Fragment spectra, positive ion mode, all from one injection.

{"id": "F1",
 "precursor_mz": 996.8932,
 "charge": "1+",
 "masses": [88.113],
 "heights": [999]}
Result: Best ion formula, uncertain: C64H118NO6+. A better scan would help confirm this. Estimated probability 0.85. Retention time: 974 s. Energy setting: 40.

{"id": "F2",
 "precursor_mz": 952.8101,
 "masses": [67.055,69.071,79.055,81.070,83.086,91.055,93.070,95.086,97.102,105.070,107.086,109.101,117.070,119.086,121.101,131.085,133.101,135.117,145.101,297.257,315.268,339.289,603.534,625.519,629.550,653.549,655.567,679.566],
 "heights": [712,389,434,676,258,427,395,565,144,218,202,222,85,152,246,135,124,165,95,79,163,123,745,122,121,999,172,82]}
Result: Fragments with one fitting formula: 145.101 C11H13+, 135.117 C10H15+, 133.101 C10H13+, 131.085 C10H11+, 121.101 C9H13+, 119.086 C9H11+, 117.070 C9H9+, 109.101 C8H13+, 107.086 C8H11+, 105.070 C8H9+, 97.102 C7H13+, 95.086 C7H11+, 93.070 C7H9+, 91.055 C7H7+, 83.086 C6H11+, 81.070 C6H9+, 79.055 C6H7+, 69.071 C5H9+, 67.055 C5H7+. The spectrum may be mixed. Retention time: 974 s. Energy setting: 40.

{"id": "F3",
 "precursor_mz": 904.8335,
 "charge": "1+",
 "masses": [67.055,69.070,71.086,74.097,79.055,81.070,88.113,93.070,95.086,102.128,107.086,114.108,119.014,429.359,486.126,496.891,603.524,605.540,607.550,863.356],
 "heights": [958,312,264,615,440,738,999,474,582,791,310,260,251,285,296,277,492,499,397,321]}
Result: Best ion formula, uncertain: C57H110NO6+. Estimated probability 0.80. Retention time: 974 s. Energy setting: 40.
Peaks:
- 67.055 C5H7+
- 69.070 C5H9+
- 71.086 C5H11+
- 79.055 C6H7+
- 81.070 C6H9+
- 93.070 C7H9+
- 95.086 C7H11+
- 107.086 C8H11+
- 429.359 C25H49O5+
- 603.524 C38H69NO4+•
- 605.540 C38H71NO4+•

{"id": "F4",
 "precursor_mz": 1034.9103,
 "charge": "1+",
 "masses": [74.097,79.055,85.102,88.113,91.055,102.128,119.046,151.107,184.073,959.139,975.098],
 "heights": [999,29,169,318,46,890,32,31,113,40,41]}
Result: Best ion formula, uncertain: C67H120NO6+. Estimated probability 0.80. Retention time: 974 s. Energy setting: 40.
Peaks:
- 85.102 C6H13+
- 91.055 C7H7+

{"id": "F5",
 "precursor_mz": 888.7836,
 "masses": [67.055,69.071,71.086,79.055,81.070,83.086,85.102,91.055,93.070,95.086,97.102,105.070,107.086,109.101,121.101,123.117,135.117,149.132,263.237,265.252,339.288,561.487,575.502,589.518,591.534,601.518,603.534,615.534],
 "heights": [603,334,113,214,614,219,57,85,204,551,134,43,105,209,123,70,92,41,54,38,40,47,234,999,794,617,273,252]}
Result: Fragments with one fitting formula: 135.117 C10H15+, 123.117 C9H15+, 121.101 C9H13+, 109.101 C8H13+, 107.086 C8H11+, 97.102 C7H13+, 95.086 C7H11+, 93.070 C7H9+, 91.055 C7H7+, 85.102 C6H13+, 83.086 C6H11+, 81.070 C6H9+, 79.055 C6H7+, 71.086 C5H11+, 69.071 C5H9+, 67.055 C5H7+. The spectrum may be mixed. Retention time: 974 s. Energy setting: 40.

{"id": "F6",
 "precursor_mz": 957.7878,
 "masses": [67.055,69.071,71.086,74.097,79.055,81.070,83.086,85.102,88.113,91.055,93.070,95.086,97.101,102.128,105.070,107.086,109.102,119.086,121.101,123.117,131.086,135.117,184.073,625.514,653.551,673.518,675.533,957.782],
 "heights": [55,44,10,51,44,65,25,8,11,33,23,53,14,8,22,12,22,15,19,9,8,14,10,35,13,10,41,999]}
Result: Fragments with one fitting formula: 135.117 C10H15+, 131.086 C10H11+, 123.117 C9H15+, 121.101 C9H13+, 119.086 C9H11+, 109.102 C8H13+, 107.086 C8H11+, 105.070 C8H9+, 102.128 C6H16N+, 97.101 C7H13+, 95.086 C7H11+, 93.070 C7H9+, 91.055 C7H7+, 88.113 C5H14N+, 85.102 C6H13+, 83.086 C6H11+, 81.070 C6H9+, 79.055 C6H7+, 74.097 C4H12N+, 71.086 C5H11+, 69.071 C5H9+, 67.055 C5H7+. Retention time: 975 s. Energy setting: 40.

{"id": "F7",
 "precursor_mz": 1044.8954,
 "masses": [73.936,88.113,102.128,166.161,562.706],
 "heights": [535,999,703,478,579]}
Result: Best ion formula, uncertain: C68H118NO6+. Estimated probability 0.64. Retention time: 975 s. Energy setting: 40.

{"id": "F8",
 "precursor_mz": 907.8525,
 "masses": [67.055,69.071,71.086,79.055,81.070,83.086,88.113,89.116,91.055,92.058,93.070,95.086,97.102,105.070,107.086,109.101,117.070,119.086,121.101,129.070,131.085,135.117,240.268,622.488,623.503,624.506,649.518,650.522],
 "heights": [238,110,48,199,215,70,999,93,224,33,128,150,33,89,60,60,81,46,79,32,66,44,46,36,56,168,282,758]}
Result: Composition C57H112NO6+; not identified further. Likely class: Glycerolipids. The selected precursor is its M+1 isotope peak. Estimated probability 0.91. The spectrum may be mixed. Retention time: 975 s. Energy setting: 40.

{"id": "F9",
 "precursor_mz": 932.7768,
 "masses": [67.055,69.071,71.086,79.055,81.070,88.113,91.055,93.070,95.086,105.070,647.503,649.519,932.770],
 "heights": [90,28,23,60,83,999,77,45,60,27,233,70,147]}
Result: Best ion formula, uncertain: C59H104NaO6+. The selected precursor is its M+1 isotope peak. The spectrum may be mixed. Retention time: 975 s. Energy setting: 40.

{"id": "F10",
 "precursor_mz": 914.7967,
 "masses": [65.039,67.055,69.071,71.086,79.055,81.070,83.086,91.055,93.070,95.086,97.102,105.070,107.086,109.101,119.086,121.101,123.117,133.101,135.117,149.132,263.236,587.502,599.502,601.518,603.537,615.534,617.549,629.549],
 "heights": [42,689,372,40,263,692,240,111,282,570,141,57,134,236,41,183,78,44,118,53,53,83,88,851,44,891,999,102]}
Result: Fragments with one fitting formula: 149.132 C11H17+, 135.117 C10H15+, 123.117 C9H15+, 121.101 C9H13+, 109.101 C8H13+, 107.086 C8H11+, 105.070 C8H9+, 97.102 C7H13+, 95.086 C7H11+, 93.070 C7H9+, 91.055 C7H7+, 83.086 C6H11+, 81.070 C6H9+, 79.055 C6H7+, 69.071 C5H9+, 67.055 C5H7+. The spectrum may be mixed. Retention time: 976 s. Energy setting: 40.

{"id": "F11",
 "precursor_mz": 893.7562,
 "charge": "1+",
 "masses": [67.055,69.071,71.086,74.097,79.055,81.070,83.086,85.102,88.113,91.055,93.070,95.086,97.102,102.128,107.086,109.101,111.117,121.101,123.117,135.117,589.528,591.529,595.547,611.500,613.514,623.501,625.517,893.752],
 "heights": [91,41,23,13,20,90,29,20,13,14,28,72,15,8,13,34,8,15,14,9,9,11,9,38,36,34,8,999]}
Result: Fragments with one fitting formula: 135.117 C10H15+, 123.117 C9H15+, 121.101 C9H13+, 111.117 C8H15+, 109.101 C8H13+, 107.086 C8H11+, 102.128 C6H16N+, 97.102 C7H13+, 95.086 C7H11+, 93.070 C7H9+, 91.055 C7H7+, 88.113 C5H14N+, 85.102 C6H13+, 83.086 C6H11+, 81.070 C6H9+, 79.055 C6H7+, 74.097 C4H12N+, 71.086 C5H11+, 69.071 C5H9+, 67.055 C5H7+. Retention time: 976 s. Energy setting: 40.

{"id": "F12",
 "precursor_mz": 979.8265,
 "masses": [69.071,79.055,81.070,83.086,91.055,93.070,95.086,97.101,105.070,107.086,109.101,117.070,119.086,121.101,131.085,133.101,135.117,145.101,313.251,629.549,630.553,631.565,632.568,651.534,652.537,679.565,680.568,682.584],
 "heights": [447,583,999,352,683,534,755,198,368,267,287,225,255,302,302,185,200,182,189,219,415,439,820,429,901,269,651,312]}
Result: Fragments with one fitting formula: 145.101 C11H13+, 135.117 C10H15+, 133.101 C10H13+, 131.085 C10H11+, 121.101 C9H13+, 119.086 C9H11+, 117.070 C9H9+, 109.101 C8H13+, 107.086 C8H11+, 105.070 C8H9+, 97.101 C7H13+, 95.086 C7H11+, 93.070 C7H9+, 91.055 C7H7+, 83.086 C6H11+, 81.070 C6H9+, 79.055 C6H7+, 69.071 C5H9+. The spectrum may be mixed. Retention time: 976 s. Energy setting: 40.

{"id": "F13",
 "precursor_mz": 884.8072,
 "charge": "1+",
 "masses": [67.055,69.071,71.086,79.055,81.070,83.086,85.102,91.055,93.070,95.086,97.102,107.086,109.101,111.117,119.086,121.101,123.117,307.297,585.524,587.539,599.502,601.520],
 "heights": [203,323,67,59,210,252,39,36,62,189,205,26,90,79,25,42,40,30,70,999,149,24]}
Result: Best ion formula, uncertain: C57H106NO5+. This ion alone may not settle the call. Estimated probability 0.50. Retention time: 976 s. Energy setting: 40.
Peaks:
- 67.055 C5H7+
- 69.071 C5H9+
- 71.086 C5H11+
- 79.055 C6H7+
- 81.070 C6H9+
- 83.086 C6H11+
- 93.070 C7H9+
- 95.086 C7H11+
- 97.102 C7H13+
- 109.101 C8H13+
- 111.117 C8H15+
- 121.101 C9H13+
- 585.524 C39H69O3+
- 587.539 C39H71O3+
- 599.502 C39H67O4+

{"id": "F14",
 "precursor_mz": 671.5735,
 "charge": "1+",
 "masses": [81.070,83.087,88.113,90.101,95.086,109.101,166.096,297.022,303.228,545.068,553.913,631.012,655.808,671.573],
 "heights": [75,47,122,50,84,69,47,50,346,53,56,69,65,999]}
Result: Composition C45H76NaO2+; not identified further. This ion alone may not settle the call. Retention time: 976 s. Energy setting: 40.

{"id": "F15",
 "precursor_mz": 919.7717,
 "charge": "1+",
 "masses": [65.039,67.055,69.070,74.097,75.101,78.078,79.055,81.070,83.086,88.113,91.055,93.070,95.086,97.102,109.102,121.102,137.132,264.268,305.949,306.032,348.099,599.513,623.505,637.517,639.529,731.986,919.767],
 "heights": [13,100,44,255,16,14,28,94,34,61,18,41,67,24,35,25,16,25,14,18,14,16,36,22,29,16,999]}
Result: Fragments with one fitting formula: 137.132 C10H17+, 121.102 C9H13+, 109.102 C8H13+, 97.102 C7H13+, 95.086 C7H11+, 93.070 C7H9+, 91.055 C7H7+, 88.113 C5H14N+, 83.086 C6H11+, 81.070 C6H9+, 79.055 C6H7+, 74.097 C4H12N+, 69.070 C5H9+, 67.055 C5H7+, 65.039 C5H5+. Retention time: 977 s. Energy setting: 40.

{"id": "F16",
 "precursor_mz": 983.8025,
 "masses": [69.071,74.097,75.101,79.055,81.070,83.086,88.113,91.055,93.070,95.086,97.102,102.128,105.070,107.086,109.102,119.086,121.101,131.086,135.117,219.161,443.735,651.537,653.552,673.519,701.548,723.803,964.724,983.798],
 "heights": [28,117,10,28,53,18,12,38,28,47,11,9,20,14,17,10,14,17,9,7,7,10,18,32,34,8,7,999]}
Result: Fragments with one fitting formula: 135.117 C10H15+, 131.086 C10H11+, 121.101 C9H13+, 119.086 C9H11+, 109.102 C8H13+, 107.086 C8H11+, 105.070 C8H9+, 102.128 C6H16N+, 97.102 C7H13+, 95.086 C7H11+, 93.070 C7H9+, 91.055 C7H7+, 88.113 C5H14N+, 83.086 C6H11+, 81.070 C6H9+, 79.055 C6H7+, 74.097 C4H12N+, 69.071 C5H9+. Retention time: 977 s. Energy setting: 40.

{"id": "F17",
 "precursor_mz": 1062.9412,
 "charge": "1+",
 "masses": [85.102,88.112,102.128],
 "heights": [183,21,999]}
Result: Best ion formula, uncertain: C69H124NO6+. Estimated probability 0.79. Retention time: 977 s. Energy setting: 40.
Peaks:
- 85.102 C6H13+

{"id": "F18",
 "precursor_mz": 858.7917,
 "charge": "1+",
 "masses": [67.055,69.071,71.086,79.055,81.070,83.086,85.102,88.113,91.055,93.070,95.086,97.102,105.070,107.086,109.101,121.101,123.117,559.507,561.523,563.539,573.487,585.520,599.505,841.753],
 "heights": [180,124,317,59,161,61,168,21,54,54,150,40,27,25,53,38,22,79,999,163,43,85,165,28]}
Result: Best ion formula, uncertain: C55H104NO5+. Retention time: 978 s. Energy setting: 40.
Peaks:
- 67.055 C5H7+
- 69.071 C5H9+
- 71.086 C5H11+
- 79.055 C6H7+
- 81.070 C6H9+
- 83.086 C6H11+
- 85.102 C6H13+
- 91.055 C7H7+
- 93.070 C7H9+
- 95.086 C7H11+
- 97.102 C7H13+
- 109.101 C8H13+
- 559.507 C37H67O3+
- 561.523 C37H69O3+
- 563.539 C37H71O3+
- 573.487 C37H65O4+

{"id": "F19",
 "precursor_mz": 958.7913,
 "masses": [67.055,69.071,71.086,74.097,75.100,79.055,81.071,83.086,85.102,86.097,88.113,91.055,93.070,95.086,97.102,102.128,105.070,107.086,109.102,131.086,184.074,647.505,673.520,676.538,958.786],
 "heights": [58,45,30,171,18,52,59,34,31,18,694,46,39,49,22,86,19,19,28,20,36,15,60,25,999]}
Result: Best ion formula, uncertain: C61H106NaO6+. The selected precursor is its M+1 isotope peak. The spectrum may be mixed. Retention time: 978 s. Energy setting: 40.

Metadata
Organism or sample type: Mus musculus
Acquired on: Thermo Q Exactive Plus Orbitrap
Time: 2 weeks post-surgery
Treatment: transverse aortic constriction
Genotype: Fgf21 floxed control (wild type)
Method: positive ion mode, reversed phase C18
Material: heart
Project: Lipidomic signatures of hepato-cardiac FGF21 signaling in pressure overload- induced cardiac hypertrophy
